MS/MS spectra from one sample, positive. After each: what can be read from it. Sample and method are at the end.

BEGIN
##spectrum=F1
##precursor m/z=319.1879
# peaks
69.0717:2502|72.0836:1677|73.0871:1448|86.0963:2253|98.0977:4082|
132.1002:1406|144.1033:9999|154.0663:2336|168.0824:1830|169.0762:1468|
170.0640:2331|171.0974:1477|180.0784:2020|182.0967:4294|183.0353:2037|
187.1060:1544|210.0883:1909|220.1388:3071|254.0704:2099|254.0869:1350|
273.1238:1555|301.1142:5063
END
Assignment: Low-mass fragments fit 144.1033 C7H14NO2+, 98.0977 C6H12N+, 86.0963 C5H12N+. Often a marker: 86.0963 (leucine or isoleucine immonium); isomers are possible. Eluted at 7.3 min.

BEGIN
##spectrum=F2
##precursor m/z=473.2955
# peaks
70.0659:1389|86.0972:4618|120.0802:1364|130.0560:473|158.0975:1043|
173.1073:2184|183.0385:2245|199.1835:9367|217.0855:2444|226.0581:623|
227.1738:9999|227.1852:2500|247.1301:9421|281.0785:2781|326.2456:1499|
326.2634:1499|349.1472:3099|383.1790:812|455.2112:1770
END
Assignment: Low-mass fragments fit 158.0975 C11H12N+, 86.0972 C5H12N+, 70.0659 C4H8N+. Often a marker: 86.0972 (leucine or isoleucine immonium); isomers are possible. Eluted at 7.3 min.

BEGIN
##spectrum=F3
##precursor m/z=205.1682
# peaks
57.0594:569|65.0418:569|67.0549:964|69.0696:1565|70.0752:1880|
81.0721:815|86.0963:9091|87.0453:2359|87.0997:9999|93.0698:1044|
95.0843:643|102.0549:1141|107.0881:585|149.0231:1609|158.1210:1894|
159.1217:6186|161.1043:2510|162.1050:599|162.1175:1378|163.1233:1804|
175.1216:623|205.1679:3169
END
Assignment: Low-mass fragments fit 93.0698 C7H9+, 86.0963 C5H12N+, 69.0696 C5H9+, 67.0549 C5H7+. Often a marker: 86.0963 (leucine or isoleucine immonium); isomers are possible. Eluted at 7.5 min.

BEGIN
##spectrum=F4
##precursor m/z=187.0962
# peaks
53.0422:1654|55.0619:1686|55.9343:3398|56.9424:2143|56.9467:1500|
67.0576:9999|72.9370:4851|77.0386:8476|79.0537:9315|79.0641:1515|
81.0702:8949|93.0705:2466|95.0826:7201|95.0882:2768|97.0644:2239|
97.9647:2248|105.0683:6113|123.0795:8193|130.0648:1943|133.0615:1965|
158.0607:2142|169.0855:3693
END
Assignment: Likely formula C9H14O4 ([M+H]+, ion C9H15O4+). Some main peaks are unassigned, so the spectrum may be mixed. Eluted at 7.3 min.

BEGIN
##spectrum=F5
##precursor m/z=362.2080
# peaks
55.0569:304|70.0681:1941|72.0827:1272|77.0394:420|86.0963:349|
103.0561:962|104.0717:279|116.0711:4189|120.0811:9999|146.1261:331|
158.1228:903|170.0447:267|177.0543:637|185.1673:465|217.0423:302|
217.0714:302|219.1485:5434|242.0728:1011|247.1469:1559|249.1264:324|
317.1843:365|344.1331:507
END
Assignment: Low-mass fragments fit 120.0811 C8H10N+, 116.0711 C5H10NO2+. Often a marker: 120.0811 (phenylalanine immonium); isomers are possible. Candidate ion formulas, none certain: C17H33NO5P+, score 0.26. Eluted at 7.5 min.

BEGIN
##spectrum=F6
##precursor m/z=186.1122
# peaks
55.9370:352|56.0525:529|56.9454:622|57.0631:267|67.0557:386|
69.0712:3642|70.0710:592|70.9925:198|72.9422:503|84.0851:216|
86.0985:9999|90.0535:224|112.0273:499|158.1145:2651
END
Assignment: The ion is C9H16NO3+. Another ion of the same compound would help confirm this. Some main peaks are unassigned, so the spectrum may be mixed. Eluted at 7.4 min.

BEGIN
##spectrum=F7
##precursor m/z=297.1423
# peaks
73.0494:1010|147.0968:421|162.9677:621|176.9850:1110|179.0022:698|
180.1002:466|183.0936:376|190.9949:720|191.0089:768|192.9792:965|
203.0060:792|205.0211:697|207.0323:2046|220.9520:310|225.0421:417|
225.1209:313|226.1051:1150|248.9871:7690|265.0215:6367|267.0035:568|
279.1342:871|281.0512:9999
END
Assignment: The ion is C12H22N2NaO5+. Another ion of the same compound would help confirm this. Some main peaks are unassigned, so the spectrum may be mixed. Eluted at 7.3 min.

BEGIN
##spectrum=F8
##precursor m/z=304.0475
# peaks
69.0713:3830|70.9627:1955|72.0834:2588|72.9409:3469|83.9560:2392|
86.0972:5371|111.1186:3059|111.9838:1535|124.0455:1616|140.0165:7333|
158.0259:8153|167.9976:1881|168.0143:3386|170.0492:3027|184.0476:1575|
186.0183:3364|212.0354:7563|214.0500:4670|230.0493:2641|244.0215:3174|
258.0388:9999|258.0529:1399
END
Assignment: Neutral losses: C2H2O3 to 230.0493. Low-mass fragments fit 86.0972 C5H12N+. Often a marker: 86.0972 (leucine or isoleucine immonium); isomers are possible. Eluted at 7.4 min.

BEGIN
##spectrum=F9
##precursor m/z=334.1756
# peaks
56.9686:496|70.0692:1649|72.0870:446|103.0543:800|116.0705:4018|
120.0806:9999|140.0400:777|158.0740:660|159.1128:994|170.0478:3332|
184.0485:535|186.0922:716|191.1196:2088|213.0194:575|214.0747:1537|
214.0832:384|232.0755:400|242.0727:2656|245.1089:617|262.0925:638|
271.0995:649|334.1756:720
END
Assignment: Likely formula C17H23N3O4 ([M+H]+, ion C17H24N3O4+). (p = 0.80). Eluted at 7.3 min.
Peak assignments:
m/z 103.0543 C8H7+
m/z 116.0705 C5H10NO2+
m/z 120.0806 C8H10N+
m/z 159.1128 C7H15N2O2+
m/z 170.0478 C10H6N2O+•
m/z 186.0922 C12H12NO+
m/z 191.1196 C11H15N2O+
m/z 214.0747 C12H10N2O2+•
m/z 245.1089 C17H13N2+ (loss of H11NO4)
m/z 334.1756 C17H24N3O4+ (precursor)
Ranked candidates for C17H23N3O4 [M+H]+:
Ala-Phe-Pro, CC(N)C(=O)NC(Cc1ccccc1)C(=O)N1CCCC1C(=O)O (0.20)
Phe-Ala-Pro, CC(NC(=O)C(N)Cc1ccccc1)C(=O)N1CCCC1C(=O)O (0.20)
CNCC(=O)NC(Cc1ccccc1)C(=O)N1CCCC1C(=O)O (in silico) (0.03)
other (0.57)

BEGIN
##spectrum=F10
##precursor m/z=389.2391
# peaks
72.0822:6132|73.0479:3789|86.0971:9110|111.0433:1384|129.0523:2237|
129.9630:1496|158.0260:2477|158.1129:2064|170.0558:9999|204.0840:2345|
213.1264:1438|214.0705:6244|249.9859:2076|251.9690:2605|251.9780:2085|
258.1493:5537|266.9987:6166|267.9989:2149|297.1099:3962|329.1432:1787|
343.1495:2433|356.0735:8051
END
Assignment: Best ion formula, uncertain: C17H33N4O6+. This scan alone may not settle the call. Eluted at 7.5 min.

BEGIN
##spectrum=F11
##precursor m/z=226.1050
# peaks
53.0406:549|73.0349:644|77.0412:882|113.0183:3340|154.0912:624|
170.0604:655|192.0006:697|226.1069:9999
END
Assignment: The ion is C9H17NNaO4+. Another ion of the same compound would help confirm this. Eluted at 7.4 min.

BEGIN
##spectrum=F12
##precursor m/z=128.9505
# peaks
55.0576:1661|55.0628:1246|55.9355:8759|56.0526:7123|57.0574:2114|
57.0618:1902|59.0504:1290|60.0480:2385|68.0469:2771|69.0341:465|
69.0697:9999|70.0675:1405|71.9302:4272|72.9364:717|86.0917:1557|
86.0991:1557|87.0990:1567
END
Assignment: Best ion formula, uncertain: C2H3Cl2O2+. Some main peaks are unassigned, so the spectrum may be mixed. Eluted at 7.3 min.

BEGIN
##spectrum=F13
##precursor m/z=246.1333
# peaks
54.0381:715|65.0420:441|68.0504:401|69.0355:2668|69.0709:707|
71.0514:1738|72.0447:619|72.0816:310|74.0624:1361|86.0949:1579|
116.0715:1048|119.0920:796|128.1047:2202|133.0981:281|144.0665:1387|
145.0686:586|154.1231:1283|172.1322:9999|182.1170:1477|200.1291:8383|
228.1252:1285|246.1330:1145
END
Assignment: Neutral losses: CH2O2 to 200.1291, CH2O2 + H2O to 182.1170. Low-mass fragments fit 144.0665 C6H10NO3+, 116.0715 C5H10NO2+, 72.0447 C3H6NO+, 69.0709 C5H9+. Eluted at 7.4 min.

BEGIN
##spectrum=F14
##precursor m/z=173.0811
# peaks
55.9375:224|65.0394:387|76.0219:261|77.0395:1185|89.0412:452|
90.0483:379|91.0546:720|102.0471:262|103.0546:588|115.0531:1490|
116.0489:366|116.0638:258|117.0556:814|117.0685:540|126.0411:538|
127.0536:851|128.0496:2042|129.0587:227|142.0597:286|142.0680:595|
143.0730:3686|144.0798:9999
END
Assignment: Low-mass fragments fit 128.0496 C9H6N+, 117.0556 C5H9O3+. Eluted at 7.3 min.

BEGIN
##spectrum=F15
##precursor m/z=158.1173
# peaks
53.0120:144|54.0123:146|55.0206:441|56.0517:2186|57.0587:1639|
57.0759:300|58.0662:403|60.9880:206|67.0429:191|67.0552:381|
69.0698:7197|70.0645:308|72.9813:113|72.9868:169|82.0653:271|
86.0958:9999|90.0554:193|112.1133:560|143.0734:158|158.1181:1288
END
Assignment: Likely formula C8H15NO2 ([M+H]+, ion C8H16NO2+). (p = 0.73). Eluted at 7.4 min.
Peak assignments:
m/z 58.0662 C3H8N+
m/z 69.0698 C5H9+ (loss of C3H7NO2)
m/z 86.0958 C5H12N+ (loss of C3H4O2)
m/z 112.1133 C7H14N+ (loss of CH2O2)
m/z 158.1181 C8H16NO2+ (precursor)

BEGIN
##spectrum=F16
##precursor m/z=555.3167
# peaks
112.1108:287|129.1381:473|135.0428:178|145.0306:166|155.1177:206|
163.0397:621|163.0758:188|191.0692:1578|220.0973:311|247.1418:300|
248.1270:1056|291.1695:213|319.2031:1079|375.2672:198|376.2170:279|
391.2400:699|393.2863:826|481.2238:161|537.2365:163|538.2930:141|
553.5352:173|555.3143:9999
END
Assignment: Low-mass fragments fit 129.1381 C7H17N2+. Candidate ion formulas, none certain: C30H43N4O6+, score 0.28. Eluted at 7.4 min.

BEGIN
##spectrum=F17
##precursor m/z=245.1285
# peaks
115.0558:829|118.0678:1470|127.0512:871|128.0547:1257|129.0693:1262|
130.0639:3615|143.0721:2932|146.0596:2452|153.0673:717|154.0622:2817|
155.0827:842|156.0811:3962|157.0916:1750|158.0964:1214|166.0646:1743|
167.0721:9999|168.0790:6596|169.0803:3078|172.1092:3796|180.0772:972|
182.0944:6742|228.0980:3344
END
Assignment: Likely formula C14H16N2O2 ([M+H]+, ion C14H17N2O2+). Eluted at 7.3 min.

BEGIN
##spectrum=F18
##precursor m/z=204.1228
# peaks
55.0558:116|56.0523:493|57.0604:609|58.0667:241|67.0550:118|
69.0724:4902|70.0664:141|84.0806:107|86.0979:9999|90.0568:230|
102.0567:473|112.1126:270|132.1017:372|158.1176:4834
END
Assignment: Best ion formula, uncertain: C9H18NO4+. This spectrum alone may not be enough to confirm it. Some main peaks are unassigned, so the spectrum may be mixed. Eluted at 7.4 min.

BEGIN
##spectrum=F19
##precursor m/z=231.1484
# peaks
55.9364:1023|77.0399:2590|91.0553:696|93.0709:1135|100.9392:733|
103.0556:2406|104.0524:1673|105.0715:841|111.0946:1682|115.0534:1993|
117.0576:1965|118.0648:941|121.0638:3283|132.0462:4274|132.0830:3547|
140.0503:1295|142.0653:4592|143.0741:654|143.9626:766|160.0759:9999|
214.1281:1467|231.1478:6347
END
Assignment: Low-mass fragments fit 142.0653 C10H8N+, 118.0648 C8H8N+, 93.0709 C7H9+, 91.0553 C7H7+, 77.0399 C6H5+. Eluted at 7.4 min.

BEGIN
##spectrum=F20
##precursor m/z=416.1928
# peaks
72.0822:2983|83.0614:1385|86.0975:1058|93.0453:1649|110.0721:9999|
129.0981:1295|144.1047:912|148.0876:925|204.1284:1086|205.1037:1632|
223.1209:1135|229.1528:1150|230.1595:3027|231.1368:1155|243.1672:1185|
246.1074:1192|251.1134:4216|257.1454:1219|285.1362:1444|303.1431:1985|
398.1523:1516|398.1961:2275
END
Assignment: Low-mass fragments fit 86.0975 C5H12N+, 83.0614 C4H7N2+. Eluted at 7.5 min.

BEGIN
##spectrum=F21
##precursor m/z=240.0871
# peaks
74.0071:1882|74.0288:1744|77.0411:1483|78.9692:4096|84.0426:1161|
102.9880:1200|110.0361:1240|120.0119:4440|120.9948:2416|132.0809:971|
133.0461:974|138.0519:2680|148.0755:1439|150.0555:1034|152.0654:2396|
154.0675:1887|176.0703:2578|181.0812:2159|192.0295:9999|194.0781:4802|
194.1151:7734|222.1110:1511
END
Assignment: Best ion formula, uncertain: C11H14NO5+. Some main peaks are unassigned, so the spectrum may be mixed. Eluted at 7.3 min.

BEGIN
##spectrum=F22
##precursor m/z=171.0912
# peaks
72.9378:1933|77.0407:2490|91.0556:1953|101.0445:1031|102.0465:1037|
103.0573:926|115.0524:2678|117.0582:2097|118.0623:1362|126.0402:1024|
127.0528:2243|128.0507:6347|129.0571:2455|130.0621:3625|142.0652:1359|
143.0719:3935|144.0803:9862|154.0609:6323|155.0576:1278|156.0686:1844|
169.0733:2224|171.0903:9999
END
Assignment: Neutral losses: HCN to 144.0803. Low-mass fragments fit 142.0652 C10H8N+, 128.0507 C9H6N+, 91.0556 C7H7+. Often a marker: 91.0556 (benzyl or tropylium); isomers are possible. Eluted at 7.4 min.

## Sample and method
Source given for the study: vinegar
Instrument: Agilent 5977B,  TripleTOF5600
Material: commercial vinegar
Title: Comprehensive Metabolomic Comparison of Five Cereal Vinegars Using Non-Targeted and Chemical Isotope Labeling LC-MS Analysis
